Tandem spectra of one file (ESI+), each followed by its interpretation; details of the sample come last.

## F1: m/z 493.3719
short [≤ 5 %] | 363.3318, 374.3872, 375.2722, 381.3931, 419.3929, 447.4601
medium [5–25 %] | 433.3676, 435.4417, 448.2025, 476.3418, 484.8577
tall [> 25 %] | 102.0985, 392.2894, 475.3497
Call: Ion formula probably C27H49N4O4+. RT = 9.8 min

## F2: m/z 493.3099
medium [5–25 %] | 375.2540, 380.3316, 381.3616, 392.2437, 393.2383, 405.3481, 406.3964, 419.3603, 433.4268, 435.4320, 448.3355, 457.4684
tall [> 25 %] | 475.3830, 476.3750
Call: Ion formula probably C26H46NaO7+. This ion alone may not settle the call. RT = 14.3 min

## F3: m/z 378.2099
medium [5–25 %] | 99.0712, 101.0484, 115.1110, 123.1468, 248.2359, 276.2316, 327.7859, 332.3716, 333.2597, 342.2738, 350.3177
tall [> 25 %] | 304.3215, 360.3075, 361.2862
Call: Small ions: 115.1110 C7H15O+. No formula scored well. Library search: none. RT = 14.4 min

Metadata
Sample origin: Homo sapiens
MS platform: LTQ Orbitrap Velos
Extract: MPLEx chloroform phase (lipids)
Treatment: icMERS-CoV infection
Method: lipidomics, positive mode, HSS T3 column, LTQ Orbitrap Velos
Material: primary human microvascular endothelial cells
Time: 48 h
Study: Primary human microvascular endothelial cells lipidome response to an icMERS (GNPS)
Tags: omics, lipidomics, MERS-CoV
